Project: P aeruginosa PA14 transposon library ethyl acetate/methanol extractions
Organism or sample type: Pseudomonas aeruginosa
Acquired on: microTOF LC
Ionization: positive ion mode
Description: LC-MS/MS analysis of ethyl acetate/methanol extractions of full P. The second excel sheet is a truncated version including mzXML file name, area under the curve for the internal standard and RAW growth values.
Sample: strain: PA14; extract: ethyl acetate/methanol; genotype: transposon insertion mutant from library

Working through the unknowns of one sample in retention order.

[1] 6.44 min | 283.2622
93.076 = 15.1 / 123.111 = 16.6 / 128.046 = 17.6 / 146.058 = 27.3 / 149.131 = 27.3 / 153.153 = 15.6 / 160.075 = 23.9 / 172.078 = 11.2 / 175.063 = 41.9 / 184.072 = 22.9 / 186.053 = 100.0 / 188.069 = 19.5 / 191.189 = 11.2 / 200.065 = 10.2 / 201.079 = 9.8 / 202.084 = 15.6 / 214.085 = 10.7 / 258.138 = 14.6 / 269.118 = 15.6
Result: Tentative composition C18H35O2+. This scan alone may not settle the call. Much of the strong signal is not assigned to this ion.

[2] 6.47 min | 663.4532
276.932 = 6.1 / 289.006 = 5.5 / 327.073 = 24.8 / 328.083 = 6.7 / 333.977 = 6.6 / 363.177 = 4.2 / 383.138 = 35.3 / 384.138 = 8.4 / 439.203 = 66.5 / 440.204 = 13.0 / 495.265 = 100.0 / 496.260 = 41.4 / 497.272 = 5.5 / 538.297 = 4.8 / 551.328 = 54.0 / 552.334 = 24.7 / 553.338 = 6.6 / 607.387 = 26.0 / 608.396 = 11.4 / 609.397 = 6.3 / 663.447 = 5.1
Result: Likely Tris(2,4-di-tert-butylphenyl)phosphate, CC(C)(C)c1ccc(OP(=O)(Oc2ccc(C(C)(C)C)cc2C(C)(C)C)Oc2ccc(C(C)(C)C)cc2C(C)(C)C)c(C(C)(C)C)c1 (C42H63O4P, [M+H]+). (p = 0.82).
Ranked candidates for C42H63O4P [M+H]+: 82% Tris(2,4-di-tert-butylphenyl)phosphate, CC(C)(C)c1ccc(OP(=O)(Oc2ccc(C(C)(C)C)cc2C(C)(C)C)Oc2ccc(C(C)(C)C)cc2C(C)(C)C)c(C(C)(C)C)c1 | 18% not listed
Peak assignments: 663.447 = C42H64O4P+ (precursor) | 607.387 = C38H56O4P+ (loss of C4H8) | 551.328 = C34H48O4P+ (loss of C8H16) | 495.265 = C30H40O4P+ (loss of C12H24) | 439.203 = C26H32O4P+ | 383.138 = C22H24O4P+ | 363.177 = C27H23O+

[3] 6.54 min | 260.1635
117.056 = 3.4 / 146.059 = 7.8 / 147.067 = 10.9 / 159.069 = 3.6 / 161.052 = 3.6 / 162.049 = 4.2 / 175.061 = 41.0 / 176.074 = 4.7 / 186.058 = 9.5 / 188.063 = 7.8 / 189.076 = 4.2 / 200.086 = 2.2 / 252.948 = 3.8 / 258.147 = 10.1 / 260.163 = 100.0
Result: Likely formula C16H21NO2 ([M+H]+, ion C16H22NO2+). (p = 0.75).
Ranked candidates for C16H21NO2 [M+H]+: 17% 2-heptyl-3-hydroxy-4(1H)-Quinolone, CCCCCCCc1nc2ccccc2c(O)c1O | 83% not listed
Peak assignments: 260.163 = C16H22NO2+ (precursor) | 146.059 = C9H8NO+ (loss of C7H14O)

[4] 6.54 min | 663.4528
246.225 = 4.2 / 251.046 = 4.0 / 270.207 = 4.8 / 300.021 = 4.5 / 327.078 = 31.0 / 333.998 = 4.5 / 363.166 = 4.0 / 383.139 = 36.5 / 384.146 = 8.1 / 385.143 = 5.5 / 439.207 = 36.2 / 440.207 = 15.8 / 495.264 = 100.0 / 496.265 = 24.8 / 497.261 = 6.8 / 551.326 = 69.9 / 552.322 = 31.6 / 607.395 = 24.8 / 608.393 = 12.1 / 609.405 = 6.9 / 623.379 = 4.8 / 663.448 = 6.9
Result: Tentatively Tris(2,4-di-tert-butylphenyl)phosphate, CC(C)(C)c1ccc(OP(=O)(Oc2ccc(C(C)(C)C)cc2C(C)(C)C)Oc2ccc(C(C)(C)C)cc2C(C)(C)C)c(C(C)(C)C)c1 (C42H63O4P, [M+H]+). (p = 0.52).
Ranked candidates for C42H63O4P [M+H]+: 52% Tris(2,4-di-tert-butylphenyl)phosphate, CC(C)(C)c1ccc(OP(=O)(Oc2ccc(C(C)(C)C)cc2C(C)(C)C)Oc2ccc(C(C)(C)C)cc2C(C)(C)C)c(C(C)(C)C)c1 | 5% tris(3,4-ditert-butylphenyl) phosphate, CC(C)(C)c1ccc(OP(=O)(Oc2ccc(C(C)(C)C)c(C(C)(C)C)c2)Oc2ccc(C(C)(C)C)c(C(C)(C)C)c2)cc1C(C)(C)C | 4% tris[2,4-di(butan-2-yl)phenyl] phosphate, CCC(C)c1ccc(OP(=O)(Oc2ccc(C(C)CC)cc2C(C)CC)Oc2ccc(C(C)CC)cc2C(C)CC)c(C(C)CC)c1 | 4% tris(2,5-ditert-butylphenyl) phosphate, CC(C)(C)c1ccc(C(C)(C)C)c(OP(=O)(Oc2cc(C(C)(C)C)ccc2C(C)(C)C)Oc2cc(C(C)(C)C)ccc2C(C)(C)C)c1 | 35% not listed
Peak assignments: 663.448 = C42H64O4P+ (precursor) | 609.405 = C38H58O4P+ (loss of C4H6) | 607.395 = C38H56O4P+ (loss of C4H8) | 551.326 = C34H48O4P+ (loss of C8H16) | 495.264 = C30H40O4P+ (loss of C12H24) | 439.207 = C26H32O4P+ | 383.139 = C22H24O4P+ | 251.046 = C12H12O4P+

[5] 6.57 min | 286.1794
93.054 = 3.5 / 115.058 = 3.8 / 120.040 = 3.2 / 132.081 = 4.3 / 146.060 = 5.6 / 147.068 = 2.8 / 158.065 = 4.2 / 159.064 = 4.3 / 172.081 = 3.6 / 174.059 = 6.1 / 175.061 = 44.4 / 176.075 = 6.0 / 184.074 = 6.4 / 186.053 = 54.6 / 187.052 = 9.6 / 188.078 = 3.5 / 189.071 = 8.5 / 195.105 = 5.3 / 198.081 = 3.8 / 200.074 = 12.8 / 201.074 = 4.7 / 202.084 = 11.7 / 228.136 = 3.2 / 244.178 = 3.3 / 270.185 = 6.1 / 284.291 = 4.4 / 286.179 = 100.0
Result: Tentative composition C18H24NO2+. (p = 0.58).
Ranked candidates for C18H23NO2 [M+H]+: 38% 1-hydroxy-2-(non-1-en-1-yl)quinolin-4-one, CCCCCCCC=Cc1cc(=O)c2ccccc2n1O | 62% not listed
Peak assignments: 286.179 = C18H24NO2+ (precursor) | 228.136 = C15H18NO+ (loss of C3H6O) | 202.084 = C12H12NO2+ (loss of C6H12) | 186.053 = C11H8NO2+ (loss of C7H16) | 184.074 = C12H10NO+ (loss of C6H14O) | 146.060 = C9H8NO+ (loss of C9H16O) | 132.081 = C9H10N+ (loss of C9H14O2)

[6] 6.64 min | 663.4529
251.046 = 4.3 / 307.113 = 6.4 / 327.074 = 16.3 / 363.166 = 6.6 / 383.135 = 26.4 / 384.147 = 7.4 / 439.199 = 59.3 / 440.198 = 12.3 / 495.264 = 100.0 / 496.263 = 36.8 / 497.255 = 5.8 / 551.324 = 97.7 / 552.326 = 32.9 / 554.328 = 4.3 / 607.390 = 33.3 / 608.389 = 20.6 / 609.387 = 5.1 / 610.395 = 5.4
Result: Likely Tris(2,4-di-tert-butylphenyl)phosphate, CC(C)(C)c1ccc(OP(=O)(Oc2ccc(C(C)(C)C)cc2C(C)(C)C)Oc2ccc(C(C)(C)C)cc2C(C)(C)C)c(C(C)(C)C)c1 (C42H63O4P, [M+H]+). (p = 0.83).
Ranked candidates for C42H63O4P [M+H]+: 83% Tris(2,4-di-tert-butylphenyl)phosphate, CC(C)(C)c1ccc(OP(=O)(Oc2ccc(C(C)(C)C)cc2C(C)(C)C)Oc2ccc(C(C)(C)C)cc2C(C)(C)C)c(C(C)(C)C)c1 | 17% not listed
Peak assignments: 607.390 = C38H56O4P+ (loss of C4H8) | 551.324 = C34H48O4P+ (loss of C8H16) | 495.264 = C30H40O4P+ (loss of C12H24) | 439.199 = C26H32O4P+ | 307.113 = C23H15O+

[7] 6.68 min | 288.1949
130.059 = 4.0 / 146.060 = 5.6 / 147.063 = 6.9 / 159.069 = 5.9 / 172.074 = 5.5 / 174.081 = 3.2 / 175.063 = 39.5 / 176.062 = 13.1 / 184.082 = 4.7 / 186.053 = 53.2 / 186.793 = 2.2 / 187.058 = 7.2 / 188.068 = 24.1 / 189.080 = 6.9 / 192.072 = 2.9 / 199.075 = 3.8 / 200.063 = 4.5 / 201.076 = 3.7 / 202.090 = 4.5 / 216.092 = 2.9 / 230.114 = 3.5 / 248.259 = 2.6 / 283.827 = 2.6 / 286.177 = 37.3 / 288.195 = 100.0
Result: Tentative composition C18H26NO2+. This scan alone may not settle the call.

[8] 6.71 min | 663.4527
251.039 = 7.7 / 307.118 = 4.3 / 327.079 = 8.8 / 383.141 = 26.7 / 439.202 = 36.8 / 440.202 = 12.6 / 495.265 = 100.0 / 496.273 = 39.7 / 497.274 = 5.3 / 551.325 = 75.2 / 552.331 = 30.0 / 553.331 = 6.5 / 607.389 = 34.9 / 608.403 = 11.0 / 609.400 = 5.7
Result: Likely Tris(2,4-di-tert-butylphenyl)phosphate, CC(C)(C)c1ccc(OP(=O)(Oc2ccc(C(C)(C)C)cc2C(C)(C)C)Oc2ccc(C(C)(C)C)cc2C(C)(C)C)c(C(C)(C)C)c1 (C42H63O4P, [M+H]+). (p = 0.82).
Ranked candidates for C42H63O4P [M+H]+: 82% Tris(2,4-di-tert-butylphenyl)phosphate, CC(C)(C)c1ccc(OP(=O)(Oc2ccc(C(C)(C)C)cc2C(C)(C)C)Oc2ccc(C(C)(C)C)cc2C(C)(C)C)c(C(C)(C)C)c1 | 18% not listed
Peak assignments: 609.400 = C38H58O4P+ (loss of C4H6) | 607.389 = C38H56O4P+ (loss of C4H8) | 551.325 = C34H48O4P+ (loss of C8H16) | 495.265 = C30H40O4P+ (loss of C12H24) | 439.202 = C26H32O4P+ | 383.141 = C22H24O4P+
